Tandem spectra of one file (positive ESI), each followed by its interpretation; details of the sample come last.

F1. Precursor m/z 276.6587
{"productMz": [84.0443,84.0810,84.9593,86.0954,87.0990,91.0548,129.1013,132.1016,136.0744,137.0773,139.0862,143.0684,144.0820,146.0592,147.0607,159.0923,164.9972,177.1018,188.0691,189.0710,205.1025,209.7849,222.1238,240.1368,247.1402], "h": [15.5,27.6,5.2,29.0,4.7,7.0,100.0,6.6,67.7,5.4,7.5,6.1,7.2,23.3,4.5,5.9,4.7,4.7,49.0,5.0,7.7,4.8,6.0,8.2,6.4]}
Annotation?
No confident formula. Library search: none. tR 178 s.

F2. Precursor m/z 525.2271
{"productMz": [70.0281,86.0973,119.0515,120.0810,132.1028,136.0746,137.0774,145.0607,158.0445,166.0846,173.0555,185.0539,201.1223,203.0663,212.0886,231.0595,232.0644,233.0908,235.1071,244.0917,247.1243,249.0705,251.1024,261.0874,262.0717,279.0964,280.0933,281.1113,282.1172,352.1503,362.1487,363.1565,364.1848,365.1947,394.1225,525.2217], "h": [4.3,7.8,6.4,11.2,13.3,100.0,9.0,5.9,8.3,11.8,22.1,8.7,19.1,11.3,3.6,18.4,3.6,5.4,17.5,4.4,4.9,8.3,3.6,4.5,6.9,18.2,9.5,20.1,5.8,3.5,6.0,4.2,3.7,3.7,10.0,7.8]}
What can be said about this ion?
Neutral losses: C12H20O10 to 201.1223. Low-mass fragments fit 86.0973 C5H12N+. No confident formula. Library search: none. tR 181 s.

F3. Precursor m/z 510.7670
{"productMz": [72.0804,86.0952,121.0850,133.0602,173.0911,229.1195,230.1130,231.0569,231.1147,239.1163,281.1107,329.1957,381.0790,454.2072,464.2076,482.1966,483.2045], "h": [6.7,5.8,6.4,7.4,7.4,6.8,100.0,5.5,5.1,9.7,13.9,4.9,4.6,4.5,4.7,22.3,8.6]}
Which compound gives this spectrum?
Low-mass fragments fit 121.0850 C5H13O3+, 86.0952 C5H12N+, 72.0804 C4H10N+. No confident formula. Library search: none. tR 183 s.

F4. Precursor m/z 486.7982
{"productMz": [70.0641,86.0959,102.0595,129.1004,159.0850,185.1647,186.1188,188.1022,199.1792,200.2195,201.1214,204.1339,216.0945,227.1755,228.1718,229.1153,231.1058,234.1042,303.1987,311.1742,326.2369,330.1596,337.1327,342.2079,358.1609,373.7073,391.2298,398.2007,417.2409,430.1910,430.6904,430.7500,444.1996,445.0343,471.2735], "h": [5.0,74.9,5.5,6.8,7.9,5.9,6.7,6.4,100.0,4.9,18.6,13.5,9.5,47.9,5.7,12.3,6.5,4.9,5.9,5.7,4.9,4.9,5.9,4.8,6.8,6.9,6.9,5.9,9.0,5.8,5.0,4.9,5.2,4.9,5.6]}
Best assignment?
Low-mass fragments fit 86.0959 C5H12N+, 70.0641 C4H8N+. Often a marker: 86.0959 (leucine or isoleucine immonium); isomers are possible. No confident formula. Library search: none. tR 188 s.

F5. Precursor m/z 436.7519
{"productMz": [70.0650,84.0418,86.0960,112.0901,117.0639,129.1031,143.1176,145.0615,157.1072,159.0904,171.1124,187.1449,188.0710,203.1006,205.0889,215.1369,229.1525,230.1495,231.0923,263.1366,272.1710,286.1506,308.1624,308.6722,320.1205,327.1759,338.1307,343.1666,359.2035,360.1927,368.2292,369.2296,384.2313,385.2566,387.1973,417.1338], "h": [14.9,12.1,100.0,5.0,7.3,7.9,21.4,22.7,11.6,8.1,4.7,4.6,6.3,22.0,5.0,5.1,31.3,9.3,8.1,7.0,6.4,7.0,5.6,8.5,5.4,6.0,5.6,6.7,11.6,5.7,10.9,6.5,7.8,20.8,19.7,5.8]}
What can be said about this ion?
Low-mass fragments fit 117.0639 C4H9N2O2+, 86.0960 C5H12N+, 70.0650 C4H8N+. Often a marker: 86.0960 (leucine or isoleucine immonium); isomers are possible. No confident formula. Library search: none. tR 193 s.

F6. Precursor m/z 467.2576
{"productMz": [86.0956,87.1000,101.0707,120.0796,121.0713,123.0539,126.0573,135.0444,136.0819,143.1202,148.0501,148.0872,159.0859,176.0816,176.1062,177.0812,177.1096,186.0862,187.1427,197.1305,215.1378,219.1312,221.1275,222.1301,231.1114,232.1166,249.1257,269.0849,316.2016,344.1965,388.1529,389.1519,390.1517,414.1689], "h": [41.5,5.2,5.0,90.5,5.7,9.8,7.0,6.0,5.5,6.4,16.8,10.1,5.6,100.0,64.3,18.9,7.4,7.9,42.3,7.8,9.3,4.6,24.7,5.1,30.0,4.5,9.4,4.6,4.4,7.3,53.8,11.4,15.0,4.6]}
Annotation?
Low-mass fragments fit 101.0707 C4H9N2O+, 86.0956 C5H12N+. Often a marker: 86.0956 (leucine or isoleucine immonium); isomers are possible. Ranked ion formulas (unconfirmed): C21H35N6O6+ (score 0.24, explains 81%). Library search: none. tR 200 s.

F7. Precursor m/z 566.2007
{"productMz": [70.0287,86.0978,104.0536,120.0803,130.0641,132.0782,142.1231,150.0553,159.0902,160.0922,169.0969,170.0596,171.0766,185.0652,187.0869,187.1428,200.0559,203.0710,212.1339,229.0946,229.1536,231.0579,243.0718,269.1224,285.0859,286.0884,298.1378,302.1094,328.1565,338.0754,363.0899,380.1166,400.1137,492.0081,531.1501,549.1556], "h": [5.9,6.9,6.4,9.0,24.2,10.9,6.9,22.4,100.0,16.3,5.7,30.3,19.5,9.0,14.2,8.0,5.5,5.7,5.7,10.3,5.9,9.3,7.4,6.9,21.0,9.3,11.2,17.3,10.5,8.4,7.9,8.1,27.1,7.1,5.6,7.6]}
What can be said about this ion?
Low-mass fragments fit 86.0978 C5H12N+, 70.0287 C3H4NO+. No confident formula. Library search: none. tR 202 s.

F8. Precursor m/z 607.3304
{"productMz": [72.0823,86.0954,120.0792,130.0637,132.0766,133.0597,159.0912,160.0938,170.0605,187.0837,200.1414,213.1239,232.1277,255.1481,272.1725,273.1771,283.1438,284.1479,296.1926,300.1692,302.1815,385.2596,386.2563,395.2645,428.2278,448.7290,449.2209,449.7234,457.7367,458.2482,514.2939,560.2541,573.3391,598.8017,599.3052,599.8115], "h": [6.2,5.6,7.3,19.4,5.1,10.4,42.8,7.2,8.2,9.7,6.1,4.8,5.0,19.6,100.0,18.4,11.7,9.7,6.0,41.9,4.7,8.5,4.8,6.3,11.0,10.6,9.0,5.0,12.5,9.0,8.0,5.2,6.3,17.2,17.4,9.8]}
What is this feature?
Low-mass fragments fit 86.0954 C5H12N+, 72.0823 C4H10N+. No confident formula. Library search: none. tR 210 s.

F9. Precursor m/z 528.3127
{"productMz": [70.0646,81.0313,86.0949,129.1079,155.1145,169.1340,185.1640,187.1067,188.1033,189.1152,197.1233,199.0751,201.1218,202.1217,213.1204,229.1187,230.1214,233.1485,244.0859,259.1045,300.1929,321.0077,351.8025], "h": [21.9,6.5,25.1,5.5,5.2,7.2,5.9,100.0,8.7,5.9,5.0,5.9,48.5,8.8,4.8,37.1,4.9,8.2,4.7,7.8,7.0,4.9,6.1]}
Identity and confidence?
Low-mass fragments fit 86.0949 C5H12N+, 70.0646 C4H8N+. Often a marker: 86.0949 (leucine or isoleucine immonium), 70.0646 (proline immonium); isomers are possible. No confident formula. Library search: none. tR 213 s.

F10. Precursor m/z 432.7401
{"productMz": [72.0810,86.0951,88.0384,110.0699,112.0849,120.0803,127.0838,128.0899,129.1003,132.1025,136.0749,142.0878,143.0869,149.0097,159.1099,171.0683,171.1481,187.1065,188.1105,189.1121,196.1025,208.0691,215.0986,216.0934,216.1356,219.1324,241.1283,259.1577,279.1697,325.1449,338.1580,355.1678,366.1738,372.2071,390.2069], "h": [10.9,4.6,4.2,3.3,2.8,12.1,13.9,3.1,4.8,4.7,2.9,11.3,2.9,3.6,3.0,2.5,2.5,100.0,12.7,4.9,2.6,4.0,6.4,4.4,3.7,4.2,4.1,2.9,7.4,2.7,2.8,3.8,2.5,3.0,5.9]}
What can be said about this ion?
Low-mass fragments fit 142.0878 C7H12NO2+, 72.0810 C4H10N+. No confident formula. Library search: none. tR 216 s.

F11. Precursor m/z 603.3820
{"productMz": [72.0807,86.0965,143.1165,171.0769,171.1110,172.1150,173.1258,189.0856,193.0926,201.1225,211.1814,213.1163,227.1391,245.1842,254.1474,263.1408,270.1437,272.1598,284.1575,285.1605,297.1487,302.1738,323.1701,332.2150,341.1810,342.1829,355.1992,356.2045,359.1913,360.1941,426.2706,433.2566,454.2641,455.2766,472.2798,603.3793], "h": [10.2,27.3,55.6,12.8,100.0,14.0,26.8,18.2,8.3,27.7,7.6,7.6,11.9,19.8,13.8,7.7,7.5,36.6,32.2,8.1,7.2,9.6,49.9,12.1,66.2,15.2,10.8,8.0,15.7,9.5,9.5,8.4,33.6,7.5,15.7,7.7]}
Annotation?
Low-mass fragments fit 86.0965 C5H12N+, 72.0807 C4H10N+. Often a marker: 86.0965 (leucine or isoleucine immonium); isomers are possible. No confident formula. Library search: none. tR 224 s.

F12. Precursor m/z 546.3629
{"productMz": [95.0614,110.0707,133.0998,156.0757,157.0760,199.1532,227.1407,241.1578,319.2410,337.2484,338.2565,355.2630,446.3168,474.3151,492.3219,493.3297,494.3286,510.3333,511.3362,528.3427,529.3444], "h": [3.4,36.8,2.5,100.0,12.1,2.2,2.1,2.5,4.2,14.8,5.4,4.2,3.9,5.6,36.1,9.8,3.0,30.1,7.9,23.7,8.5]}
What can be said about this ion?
[M+H]+ of C30H47N3O6; best candidate, uncertain: His-CA, CC(CCC(=O)NC(Cc1cnc[nH]1)C(=O)O)C1CCC2C3C(O)CC4CC(O)CCC4(C)C3CC(O)C12C. tR 272 s.
Peak assignments: 528.3427 C30H46N3O5+ loss of H2O | 510.3333 C30H44N3O4+ loss of 2 H2O | 493.3297 C27H45N2O6+ loss of C3H3N | 492.3219 C30H42N3O3+ loss of 3 H2O | 474.3151 C30H40N3O2+ loss of H8O4 | 157.0760 C10H9N2+ | 156.0757 C6H10N3O2+ | 110.0707 C5H8N3+
Structure candidates for C30H47N3O6 [M+H]+, most likely first: His-CA, CC(CCC(=O)NC(Cc1cnc[nH]1)C(=O)O)C1CCC2C3C(O)CC4CC(O)CCC4(C)C3CC(O)C12C, p=0.52 | other, p=0.48

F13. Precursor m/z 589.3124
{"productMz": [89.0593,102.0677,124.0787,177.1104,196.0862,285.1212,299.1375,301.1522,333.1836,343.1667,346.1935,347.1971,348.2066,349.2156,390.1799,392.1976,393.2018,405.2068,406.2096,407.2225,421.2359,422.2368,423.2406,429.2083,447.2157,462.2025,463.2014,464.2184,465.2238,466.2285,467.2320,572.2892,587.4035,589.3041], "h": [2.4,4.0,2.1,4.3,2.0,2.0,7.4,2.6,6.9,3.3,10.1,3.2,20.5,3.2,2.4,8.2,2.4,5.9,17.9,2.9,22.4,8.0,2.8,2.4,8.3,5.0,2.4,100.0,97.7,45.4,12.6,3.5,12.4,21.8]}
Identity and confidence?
Ranked ion formulas (unconfirmed): C31H45N2O9+ (score 0.16, explains 95%). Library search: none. tR 291 s.

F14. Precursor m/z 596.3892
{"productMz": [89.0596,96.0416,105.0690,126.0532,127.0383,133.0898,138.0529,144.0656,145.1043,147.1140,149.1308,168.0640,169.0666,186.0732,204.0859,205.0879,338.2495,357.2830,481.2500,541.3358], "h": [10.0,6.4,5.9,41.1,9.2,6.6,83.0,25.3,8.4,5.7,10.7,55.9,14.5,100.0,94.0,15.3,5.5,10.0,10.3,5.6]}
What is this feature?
Ion formula C32H54NO9+; adduct and structure open. tR 293 s.
Peak assignments: 541.3358 C29H49O9+ loss of C3H5N | 338.2495 C16H36NO6+ | 204.0859 C8H14NO5+ | 168.0640 C8H10NO3+ | 149.1308 C11H17+ | 144.0656 C6H10NO3+ | 127.0383 C6H7O3+ | 126.0532 C6H8NO2+ | 105.0690 C8H9+

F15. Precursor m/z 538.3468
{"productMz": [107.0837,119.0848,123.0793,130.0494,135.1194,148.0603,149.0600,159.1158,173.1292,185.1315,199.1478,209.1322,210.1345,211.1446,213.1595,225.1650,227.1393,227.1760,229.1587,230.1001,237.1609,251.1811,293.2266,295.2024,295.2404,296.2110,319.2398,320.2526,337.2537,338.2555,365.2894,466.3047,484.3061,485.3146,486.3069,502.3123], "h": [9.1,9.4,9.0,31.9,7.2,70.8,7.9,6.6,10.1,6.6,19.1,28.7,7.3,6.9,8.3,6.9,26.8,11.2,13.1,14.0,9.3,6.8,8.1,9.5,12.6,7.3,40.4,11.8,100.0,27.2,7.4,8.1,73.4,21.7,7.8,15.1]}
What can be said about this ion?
Ion formula C29H48NO8+; adduct and structure open. tR 298 s.
Peak assignments: 502.3123 C29H44NO6+ loss of 2 H2O | 486.3069 C25H44NO8+ loss of C4H4 | 485.3146 C26H45O8+ loss of C3H3N | 484.3061 C29H42NO5+ loss of 3 H2O | 365.2894 C19H41O6+ | 295.2404 C22H31+ | 295.2024 C21H27O+ | 293.2266 C22H29+ | 251.1811 C19H23+ | 237.1609 C18H21+ | 230.1001 C10H16NO5+ | 229.1587 C16H21O+ | 225.1650 C17H21+ | 209.1322 C16H17+ | 199.1478 C15H19+ | 185.1315 C14H17+ | 159.1158 C12H15+ | 149.0600 C9H9O2+ | 148.0603 C5H10NO4+ | 130.0494 C5H8NO3+ | 123.0793 C8H11O+ | 119.0848 C9H11+ | 107.0837 C8H11+

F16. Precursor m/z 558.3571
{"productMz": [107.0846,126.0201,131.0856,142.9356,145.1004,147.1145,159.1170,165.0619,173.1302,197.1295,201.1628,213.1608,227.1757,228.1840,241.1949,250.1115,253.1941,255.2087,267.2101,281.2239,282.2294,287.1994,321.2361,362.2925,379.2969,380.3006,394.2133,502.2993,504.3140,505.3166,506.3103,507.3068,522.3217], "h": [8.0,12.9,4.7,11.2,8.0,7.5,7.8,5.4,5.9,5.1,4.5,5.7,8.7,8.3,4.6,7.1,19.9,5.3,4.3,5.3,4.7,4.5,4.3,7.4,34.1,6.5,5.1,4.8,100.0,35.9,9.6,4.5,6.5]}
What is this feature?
Ranked ion formulas (unconfirmed): C27H54NNaO7P+ (score 0.21, explains 92%). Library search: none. tR 317 s.

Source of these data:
Source: Homo sapiens
Instrument: maXis
Material: feces
Clinical group: Crohn's disease
Dataset: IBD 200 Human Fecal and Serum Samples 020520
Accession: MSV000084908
